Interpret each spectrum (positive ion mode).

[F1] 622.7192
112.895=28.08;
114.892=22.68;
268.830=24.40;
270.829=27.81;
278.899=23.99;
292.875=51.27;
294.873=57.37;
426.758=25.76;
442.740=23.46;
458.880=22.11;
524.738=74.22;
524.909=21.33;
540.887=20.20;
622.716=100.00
Likely inorganic or metal-containing ion. tR 0.4 min.

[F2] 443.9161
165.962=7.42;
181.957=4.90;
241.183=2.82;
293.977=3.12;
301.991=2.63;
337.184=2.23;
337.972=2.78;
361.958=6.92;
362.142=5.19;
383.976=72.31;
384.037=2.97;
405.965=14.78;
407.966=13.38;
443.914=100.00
Likely inorganic or metal-containing ion. tR 0.5 min.

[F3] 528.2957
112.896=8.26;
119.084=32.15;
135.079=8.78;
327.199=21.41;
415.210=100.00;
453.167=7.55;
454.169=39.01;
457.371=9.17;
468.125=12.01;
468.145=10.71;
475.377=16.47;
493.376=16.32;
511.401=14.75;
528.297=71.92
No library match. Formula: undetermined. Fragments with one fitting formula: 119.084 C9H11+. tR 0.7 min.

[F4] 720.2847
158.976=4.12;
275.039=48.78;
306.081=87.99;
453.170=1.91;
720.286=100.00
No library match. Formula candidates: C28H51NO18P+ 0.35; C33H47NNaO15+ 0.09. tR 0.8 min.

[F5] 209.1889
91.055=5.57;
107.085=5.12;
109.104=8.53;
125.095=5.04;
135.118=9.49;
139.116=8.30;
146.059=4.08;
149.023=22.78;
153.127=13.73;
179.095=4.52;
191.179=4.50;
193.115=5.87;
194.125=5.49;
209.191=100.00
The ion is C14H25O+. This ion alone may not settle the call. tR 0.9 min.

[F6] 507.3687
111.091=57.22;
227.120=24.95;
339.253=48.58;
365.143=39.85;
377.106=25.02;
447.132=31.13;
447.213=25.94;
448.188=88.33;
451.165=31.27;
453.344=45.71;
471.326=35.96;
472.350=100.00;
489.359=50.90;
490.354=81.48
Tentative composition C30H51O6+. tR 1.0 min.

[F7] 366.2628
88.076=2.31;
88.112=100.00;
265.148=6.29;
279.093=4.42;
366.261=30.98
Tentative composition C21H36NO4+. tR 1.0 min.
Peak formulas, by exact mass: 366.261 precursor | 88.112 C5H14N+
Chance of each structure for C21H35NO4 [M+H]+: 7% CCCCCCCCCCCCNC(Cc1ccc(O)c(O)c1)C(=O)O | 93% not listed

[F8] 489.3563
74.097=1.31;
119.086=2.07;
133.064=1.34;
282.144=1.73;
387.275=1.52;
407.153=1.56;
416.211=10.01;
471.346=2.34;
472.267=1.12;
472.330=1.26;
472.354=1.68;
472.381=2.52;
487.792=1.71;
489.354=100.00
Tentative composition C28H50NaO5+. This ion alone may not settle the call. tR 1.1 min.

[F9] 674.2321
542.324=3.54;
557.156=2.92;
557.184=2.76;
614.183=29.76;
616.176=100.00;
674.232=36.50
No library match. Formula candidates: C33H37N3NaO11+ 0.08. tR 1.4 min.

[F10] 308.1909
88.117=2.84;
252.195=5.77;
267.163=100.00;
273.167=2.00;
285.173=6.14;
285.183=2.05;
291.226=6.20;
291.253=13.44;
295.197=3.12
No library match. Formula candidates: C14H30NO4S+ 0.09. tR 1.5 min.

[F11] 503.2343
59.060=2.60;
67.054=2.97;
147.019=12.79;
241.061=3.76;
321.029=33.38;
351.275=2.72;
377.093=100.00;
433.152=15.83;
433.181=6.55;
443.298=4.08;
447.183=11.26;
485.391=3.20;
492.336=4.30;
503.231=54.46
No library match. Formula candidates: C33H31N2O3+ 0.30. tR 2.5 min.

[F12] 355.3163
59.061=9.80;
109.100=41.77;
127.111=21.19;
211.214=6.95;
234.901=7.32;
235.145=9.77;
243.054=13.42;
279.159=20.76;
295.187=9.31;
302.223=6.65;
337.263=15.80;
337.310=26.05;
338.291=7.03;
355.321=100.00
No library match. Formula: undetermined. tR 2.7 min.

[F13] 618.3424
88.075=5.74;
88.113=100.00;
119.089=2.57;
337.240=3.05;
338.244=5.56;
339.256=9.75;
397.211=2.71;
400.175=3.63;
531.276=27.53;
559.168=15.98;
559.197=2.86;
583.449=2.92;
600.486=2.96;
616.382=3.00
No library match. Formula candidates: C37H48NO7+ 0.12. Fragments with one fitting formula: 88.113 C5H14N+, 88.075 C4H10NO+. tR 2.8 min.

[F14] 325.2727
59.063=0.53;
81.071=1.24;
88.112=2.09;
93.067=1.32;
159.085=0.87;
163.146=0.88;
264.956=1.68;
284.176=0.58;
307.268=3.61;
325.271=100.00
Tentative composition C18H38NaO3+. This ion alone may not settle the call. tR 2.8 min.

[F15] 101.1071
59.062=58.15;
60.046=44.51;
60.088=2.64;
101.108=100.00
Likely formula C5H12N2 ([M+H]+, ion C5H13N2+). tR 2.9 min.

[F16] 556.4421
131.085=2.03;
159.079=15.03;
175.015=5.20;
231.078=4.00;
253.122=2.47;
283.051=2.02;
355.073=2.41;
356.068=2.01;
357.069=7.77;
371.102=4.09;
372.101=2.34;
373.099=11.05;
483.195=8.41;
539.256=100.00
Tentative composition C28H62NO9+. Some main peaks are unassigned, so the spectrum may be mixed. tR 2.9 min.

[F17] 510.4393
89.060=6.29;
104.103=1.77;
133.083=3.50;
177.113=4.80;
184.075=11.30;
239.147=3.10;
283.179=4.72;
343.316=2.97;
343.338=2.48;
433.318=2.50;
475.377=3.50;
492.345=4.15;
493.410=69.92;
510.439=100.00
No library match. Formula candidates: C31H57N3NaO+ 0.80. Top candidate: [M+Na]+ of C31H57N3O. Under C31H57N3NaO+: fragments: 493.410 C31H54N2NaO+, 283.179 C16H24N2NaO+. Neutral losses: NH3 to 493.410. tR 3.0 min.

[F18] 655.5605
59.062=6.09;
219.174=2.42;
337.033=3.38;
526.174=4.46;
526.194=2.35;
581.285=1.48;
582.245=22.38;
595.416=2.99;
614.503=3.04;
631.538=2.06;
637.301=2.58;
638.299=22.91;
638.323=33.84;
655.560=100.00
Tentative composition C38H75N2O6+. This ion alone may not settle the call. tR 3.2 min.

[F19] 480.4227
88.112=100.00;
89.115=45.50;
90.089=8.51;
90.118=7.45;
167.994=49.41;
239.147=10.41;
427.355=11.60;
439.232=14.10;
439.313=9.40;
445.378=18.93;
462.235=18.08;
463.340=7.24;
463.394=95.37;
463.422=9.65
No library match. Formula: undetermined. Neutral losses: NH3 to 463.394. Fragments with one fitting formula: 88.112 C5H14N+. tR 3.6 min.

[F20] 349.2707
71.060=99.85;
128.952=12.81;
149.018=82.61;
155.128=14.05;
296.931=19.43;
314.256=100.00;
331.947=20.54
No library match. Formula: undetermined. Fragments with one fitting formula: 155.128 C7H15N4+, 71.060 C3H7N2+. tR 3.7 min.

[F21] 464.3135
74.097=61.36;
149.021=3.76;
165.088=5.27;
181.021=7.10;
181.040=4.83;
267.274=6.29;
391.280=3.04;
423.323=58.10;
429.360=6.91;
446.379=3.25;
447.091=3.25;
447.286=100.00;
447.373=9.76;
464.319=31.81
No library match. Formula: undetermined. Neutral losses: NH3 to 447.286. Fragments with one fitting formula: 74.097 C4H12N+. tR 3.7 min.

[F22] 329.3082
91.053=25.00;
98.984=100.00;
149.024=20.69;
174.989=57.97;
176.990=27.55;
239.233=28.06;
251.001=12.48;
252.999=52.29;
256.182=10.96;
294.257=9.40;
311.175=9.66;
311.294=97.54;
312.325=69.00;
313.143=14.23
Likely formula C20H40O3 ([M+H]+, ion C20H41O3+). tR 3.9 min.

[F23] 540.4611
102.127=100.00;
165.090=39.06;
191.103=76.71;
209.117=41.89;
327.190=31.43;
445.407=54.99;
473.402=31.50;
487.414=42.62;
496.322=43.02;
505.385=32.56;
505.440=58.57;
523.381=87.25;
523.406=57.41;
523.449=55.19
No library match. Formula: undetermined. Fragments with one fitting formula: 102.127 C6H16N+. tR 4.0 min.

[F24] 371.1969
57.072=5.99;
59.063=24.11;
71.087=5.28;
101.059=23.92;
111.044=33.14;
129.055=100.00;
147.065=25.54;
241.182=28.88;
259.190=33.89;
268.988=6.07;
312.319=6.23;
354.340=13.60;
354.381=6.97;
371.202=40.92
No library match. Formula: undetermined. Fragments with one fitting formula: 129.055 C6H9O3+, 111.044 C6H7O2+. tR 4.2 min.

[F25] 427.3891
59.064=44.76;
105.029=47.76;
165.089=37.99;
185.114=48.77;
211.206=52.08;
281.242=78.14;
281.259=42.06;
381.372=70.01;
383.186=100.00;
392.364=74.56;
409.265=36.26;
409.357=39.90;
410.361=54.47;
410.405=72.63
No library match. Formula: undetermined. Neutral losses: NH3 to 410.361. tR 4.2 min.

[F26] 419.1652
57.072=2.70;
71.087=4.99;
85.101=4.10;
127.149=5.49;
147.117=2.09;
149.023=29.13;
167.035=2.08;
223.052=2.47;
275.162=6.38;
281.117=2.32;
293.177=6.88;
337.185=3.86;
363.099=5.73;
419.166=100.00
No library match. Formula: undetermined. Fragments with one fitting formula: 147.117 C11H15+, 85.101 C6H13+. tR 4.6 min.

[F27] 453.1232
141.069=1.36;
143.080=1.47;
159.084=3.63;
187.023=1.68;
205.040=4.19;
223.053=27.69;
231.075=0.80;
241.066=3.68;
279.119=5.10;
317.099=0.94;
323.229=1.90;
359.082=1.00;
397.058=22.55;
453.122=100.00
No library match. Formula candidates: C22H21N4O5S+ 0.29. Neutral losses: C4H8 to 397.058. tR 4.7 min.

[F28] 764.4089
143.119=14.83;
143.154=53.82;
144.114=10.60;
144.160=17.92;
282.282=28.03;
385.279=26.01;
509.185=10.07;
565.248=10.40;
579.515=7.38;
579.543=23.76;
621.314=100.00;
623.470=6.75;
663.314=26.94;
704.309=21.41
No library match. Formula: undetermined. Fragments with one fitting formula: 143.154 C8H19N2+, 143.119 C7H15N2O+. tR 4.8 min.

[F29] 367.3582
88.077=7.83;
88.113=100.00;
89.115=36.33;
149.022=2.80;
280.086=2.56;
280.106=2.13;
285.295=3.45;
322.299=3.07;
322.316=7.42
Tentative composition C24H47O2+. Some main peaks are unassigned, so the spectrum may be mixed. tR 5.0 min.

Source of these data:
Study organism: Homo sapiens
Method: reversed-phase LC-MS QTOF positive mode
Clinical group: Diabetic
Neuropathy: Neuropathy
Study: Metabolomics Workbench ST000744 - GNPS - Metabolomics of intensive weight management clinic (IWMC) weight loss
